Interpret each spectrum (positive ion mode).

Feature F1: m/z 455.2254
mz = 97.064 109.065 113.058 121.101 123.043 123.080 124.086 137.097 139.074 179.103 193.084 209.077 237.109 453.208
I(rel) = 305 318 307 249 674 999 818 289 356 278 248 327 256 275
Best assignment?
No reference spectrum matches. No formula scored well. Fragments with one fitting formula: 121.101 C9H13+. Retention 10.8 min.

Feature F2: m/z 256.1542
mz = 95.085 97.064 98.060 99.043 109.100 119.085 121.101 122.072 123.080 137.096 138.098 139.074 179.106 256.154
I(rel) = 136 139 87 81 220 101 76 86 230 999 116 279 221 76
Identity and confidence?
The ion is C13H22NO4+. This scan alone may not settle the call. Retention 10.8 min.

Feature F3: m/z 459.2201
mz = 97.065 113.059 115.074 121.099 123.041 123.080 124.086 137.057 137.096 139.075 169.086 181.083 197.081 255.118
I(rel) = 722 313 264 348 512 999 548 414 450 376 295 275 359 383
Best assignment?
Tentative composition C20H36NaO10+. This ion alone may not settle the call. Retention 10.4 min.

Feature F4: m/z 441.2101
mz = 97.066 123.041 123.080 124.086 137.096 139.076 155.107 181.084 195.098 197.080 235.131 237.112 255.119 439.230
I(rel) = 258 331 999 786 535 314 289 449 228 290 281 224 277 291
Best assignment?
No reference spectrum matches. Tentative formulas, best first: C23H29N4O5+, score 0.08. Retention 11.1 min.

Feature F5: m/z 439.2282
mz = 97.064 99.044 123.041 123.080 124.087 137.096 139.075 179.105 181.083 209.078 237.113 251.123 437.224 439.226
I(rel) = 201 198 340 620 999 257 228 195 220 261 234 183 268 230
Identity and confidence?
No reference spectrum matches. Tentative formulas, best first: C21H36NaO8+, score 0.12. Retention 11.0 min.

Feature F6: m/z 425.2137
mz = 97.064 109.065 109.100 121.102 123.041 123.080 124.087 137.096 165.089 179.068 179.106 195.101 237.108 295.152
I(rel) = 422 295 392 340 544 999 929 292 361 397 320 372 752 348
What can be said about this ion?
Likely formula C20H34O8 ([M+Na]+, ion C20H34NaO8+). This scan alone may not settle the call. Retention 10.5 min.

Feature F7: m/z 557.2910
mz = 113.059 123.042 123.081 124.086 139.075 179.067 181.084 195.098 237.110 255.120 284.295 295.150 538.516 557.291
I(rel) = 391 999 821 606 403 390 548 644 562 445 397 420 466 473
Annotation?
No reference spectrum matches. Tentative formulas, best first: C28H45O11+, score 0.24. Retention 10.4 min.

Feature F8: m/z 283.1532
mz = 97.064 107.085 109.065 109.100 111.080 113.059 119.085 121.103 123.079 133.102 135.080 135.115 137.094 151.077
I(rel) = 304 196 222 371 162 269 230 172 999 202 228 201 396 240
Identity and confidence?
Fragment formulas: 137.094 C9H13O+, 135.080 C9H11O+, 119.085 C9H11+, 113.059 C6H9O2+, 109.100 C8H13+, 97.064 C6H9O+. [M+H]+ of C15H22O5, probably artemisinin, CC1CCC2C(C)C(=O)OC3OC4(C)CCC1C32OO4. Retention 10.6 min.
Chance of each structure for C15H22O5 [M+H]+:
  artemisinin, CC1CCC2C(C)C(=O)OC3OC4(C)CCC1C32OO4 (71%)
  CC1CCC2CC(=O)OC3(C)OC4(C)CCC1C23OO4 (5%)
  CC1CCC23OOC(C)(O2)C2OC3(C1)C(C)C(=O)C2C (4%)
  CC1COC2OC3(C)CCC4C(C)C(=O)CC1C24OO3 (3%)
  something else (17%)

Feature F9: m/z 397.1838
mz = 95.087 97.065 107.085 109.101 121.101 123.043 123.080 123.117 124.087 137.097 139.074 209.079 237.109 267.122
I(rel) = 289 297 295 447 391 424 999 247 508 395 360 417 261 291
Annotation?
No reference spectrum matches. Tentative formulas, best first: C21H25N4O4+, score 0.16. Fragments with one fitting formula: 123.117 C9H15+, 109.101 C8H13+. Retention 10.7 min.

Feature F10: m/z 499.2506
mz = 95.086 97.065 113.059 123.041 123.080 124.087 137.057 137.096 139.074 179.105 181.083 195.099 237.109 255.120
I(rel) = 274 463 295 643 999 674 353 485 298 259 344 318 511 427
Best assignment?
Tentative composition C23H40NaO10+. Retention 10.7 min.

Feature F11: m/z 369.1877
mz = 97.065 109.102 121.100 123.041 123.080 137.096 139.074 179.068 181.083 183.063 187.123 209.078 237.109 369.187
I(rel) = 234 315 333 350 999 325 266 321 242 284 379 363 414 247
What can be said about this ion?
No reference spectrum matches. No formula scored well. Fragments with one fitting formula: 109.102 C8H13+. Retention 10.3 min.

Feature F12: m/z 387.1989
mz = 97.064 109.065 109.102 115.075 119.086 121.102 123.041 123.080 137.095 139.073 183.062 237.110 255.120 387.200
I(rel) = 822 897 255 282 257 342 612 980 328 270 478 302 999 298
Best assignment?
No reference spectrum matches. Tentative formulas, best first: C20H27N4O4+, score 0.16. Fragments with one fitting formula: 109.102 C8H13+. Retention 10.3 min.

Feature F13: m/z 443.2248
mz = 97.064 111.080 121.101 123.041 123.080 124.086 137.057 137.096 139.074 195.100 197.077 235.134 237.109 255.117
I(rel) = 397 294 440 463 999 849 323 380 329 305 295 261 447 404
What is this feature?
Tentative composition C20H36NaO9+. This scan alone may not settle the call. Retention 10.7 min.

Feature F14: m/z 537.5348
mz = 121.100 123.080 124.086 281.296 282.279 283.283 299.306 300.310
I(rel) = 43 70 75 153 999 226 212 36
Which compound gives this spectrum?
Peaks explained: 299.306 C18H39N2O+, 282.279 C18H36NO+, 281.296 C18H37N2+, 121.100 C9H13+. [M+H]+ of C34H68N2O2; a weak lead is N-[2-(hexadecanoylamino)ethyl]hexadecanamide, CCCCCCCCCCCCCCCC(=O)NCCNC(=O)CCCCCCCCCCCCCCC or something close to it. Likely class: Fatty Acyls. Retention 11.4 min.
Chance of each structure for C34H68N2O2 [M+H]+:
  N-[2-(hexadecanoylamino)ethyl]hexadecanamide, CCCCCCCCCCCCCCCC(=O)NCCNC(=O)CCCCCCCCCCCCCCC (65%)
  something else (35%)

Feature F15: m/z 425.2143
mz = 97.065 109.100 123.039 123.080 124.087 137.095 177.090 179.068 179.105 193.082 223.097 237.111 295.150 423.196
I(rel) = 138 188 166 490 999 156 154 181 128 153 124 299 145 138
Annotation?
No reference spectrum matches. Tentative formulas, best first: C23H29N4O4+, score 0.11. Retention 11.6 min.

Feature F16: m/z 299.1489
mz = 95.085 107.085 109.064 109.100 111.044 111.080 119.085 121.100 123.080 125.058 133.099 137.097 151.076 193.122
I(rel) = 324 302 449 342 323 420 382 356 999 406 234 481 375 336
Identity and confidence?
Main product ions: 137.097 C9H13O+, 111.080 C7H11O+, 109.064 C7H9O+. Tentative composition C15H23O6+. Retention 10.9 min.

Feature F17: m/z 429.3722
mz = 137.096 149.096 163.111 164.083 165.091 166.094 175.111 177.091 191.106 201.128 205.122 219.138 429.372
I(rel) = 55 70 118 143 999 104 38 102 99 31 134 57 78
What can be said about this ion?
Main product ions: 205.122 C13H17O2+, 165.091 C10H13O2+. Likely formula C29H48O2 ([M+H]+, ion C29H49O2+). Likely class: Prenol lipids. Retention 10.6 min.
Chance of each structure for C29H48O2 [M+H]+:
  C=C(C)CCCC(C)CCCC(C)CCCC1(C)CCc2c(C)c(O)c(C)c(C)c2O1 (30%)
  C=C(C)C(CCC(C)CCCC(C)C)CCC1(C)CCc2c(C)c(O)c(C)c(C)c2O1 (3%)
  something else (67%)

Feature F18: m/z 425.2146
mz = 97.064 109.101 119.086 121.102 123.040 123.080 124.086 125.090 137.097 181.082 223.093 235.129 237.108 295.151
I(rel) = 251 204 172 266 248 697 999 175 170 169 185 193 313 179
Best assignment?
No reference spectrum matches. Tentative formulas, best first: C23H29N4O4+, score 0.12. Fragments with one fitting formula: 137.097 C9H13O+, 121.102 C9H13+, 109.101 C8H13+. Retention 11.1 min.

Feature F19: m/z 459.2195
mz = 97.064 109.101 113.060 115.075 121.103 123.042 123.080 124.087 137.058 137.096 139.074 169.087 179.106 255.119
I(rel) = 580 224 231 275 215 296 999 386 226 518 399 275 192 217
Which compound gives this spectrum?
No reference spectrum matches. No formula scored well. Fragments with one fitting formula: 113.060 C6H9O2+, 109.101 C8H13+. Retention 11.0 min.

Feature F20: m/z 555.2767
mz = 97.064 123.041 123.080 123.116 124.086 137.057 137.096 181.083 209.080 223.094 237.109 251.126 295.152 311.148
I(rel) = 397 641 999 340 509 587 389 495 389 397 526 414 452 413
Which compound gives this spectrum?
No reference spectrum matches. No formula scored well. Retention 10.6 min.

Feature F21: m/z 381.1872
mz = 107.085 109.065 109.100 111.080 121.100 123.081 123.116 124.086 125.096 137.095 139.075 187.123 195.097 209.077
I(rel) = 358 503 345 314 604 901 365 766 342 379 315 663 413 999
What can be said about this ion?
Likely formula C18H30O7 ([M+Na]+, ion C18H30NaO7+). This scan alone may not settle the call. Retention 10.6 min.

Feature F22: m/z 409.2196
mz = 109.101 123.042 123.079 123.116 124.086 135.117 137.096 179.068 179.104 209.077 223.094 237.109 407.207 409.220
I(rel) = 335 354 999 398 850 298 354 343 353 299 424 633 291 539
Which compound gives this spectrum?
Tentative composition C20H34NaO7+. The call may need more than this one scan. Retention 10.4 min.

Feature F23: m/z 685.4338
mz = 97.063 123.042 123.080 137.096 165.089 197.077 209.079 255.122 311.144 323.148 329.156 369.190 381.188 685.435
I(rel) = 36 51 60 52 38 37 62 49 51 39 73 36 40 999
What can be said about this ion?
Tentative composition C42H63NaO4P+. This ion alone may not settle the call. Retention 11.2 min.

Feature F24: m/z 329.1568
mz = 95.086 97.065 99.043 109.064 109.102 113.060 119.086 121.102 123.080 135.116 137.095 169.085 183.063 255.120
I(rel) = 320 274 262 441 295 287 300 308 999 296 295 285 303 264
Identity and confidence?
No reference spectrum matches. No formula scored well. Fragments with one fitting formula: 135.116 C10H15+, 121.102 C9H13+, 109.102 C8H13+, 95.086 C7H11+. Retention 10.4 min.

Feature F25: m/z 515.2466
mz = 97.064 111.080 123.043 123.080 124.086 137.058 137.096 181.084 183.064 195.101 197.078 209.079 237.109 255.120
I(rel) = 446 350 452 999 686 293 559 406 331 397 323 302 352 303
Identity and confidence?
Tentative composition C21H35N6O9+. The call may need more than this one scan. Retention 10.9 min.

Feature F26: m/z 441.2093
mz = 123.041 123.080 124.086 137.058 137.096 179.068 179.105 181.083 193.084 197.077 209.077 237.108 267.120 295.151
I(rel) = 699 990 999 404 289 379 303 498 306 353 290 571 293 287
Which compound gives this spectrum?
Likely formula C20H34O9 ([M+Na]+, ion C20H34NaO9+). This scan alone may not settle the call. Retention 10.5 min.

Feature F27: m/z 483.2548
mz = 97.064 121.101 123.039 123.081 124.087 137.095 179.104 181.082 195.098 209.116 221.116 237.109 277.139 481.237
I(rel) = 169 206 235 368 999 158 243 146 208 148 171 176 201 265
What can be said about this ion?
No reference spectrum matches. No formula scored well. Fragments with one fitting formula: 121.101 C9H13+. Retention 11.5 min.

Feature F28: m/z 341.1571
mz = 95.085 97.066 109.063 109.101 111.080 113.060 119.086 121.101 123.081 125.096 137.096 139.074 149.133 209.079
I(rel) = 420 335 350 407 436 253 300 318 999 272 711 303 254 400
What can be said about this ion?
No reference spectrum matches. Tentative formulas, best first: C17H25O7+, score 0.64. The first would be C17H24O7 as [M+H]+. Under C17H25O7+: peaks explained: 209.079 C11H13O4+, 137.096 C9H13O+, 111.080 C7H11O+, 109.101 C8H13+, 109.063 C7H9O+, 95.085 C7H11+. Retention 10.7 min.

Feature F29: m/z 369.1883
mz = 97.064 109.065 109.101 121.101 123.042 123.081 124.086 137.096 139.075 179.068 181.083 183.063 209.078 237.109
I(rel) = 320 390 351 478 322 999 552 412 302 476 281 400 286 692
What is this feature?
Tentative composition C17H30NaO7+. This scan alone may not settle the call. Retention 10.9 min.

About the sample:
Species: Homo sapiens
Mass spectrometer: maXis
Preparation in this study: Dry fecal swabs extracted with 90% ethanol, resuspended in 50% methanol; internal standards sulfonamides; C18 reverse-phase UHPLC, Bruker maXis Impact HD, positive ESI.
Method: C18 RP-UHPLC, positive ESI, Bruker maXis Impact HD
Material: feces (swab extract)
Extract: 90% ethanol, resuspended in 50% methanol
Dataset: feeding study
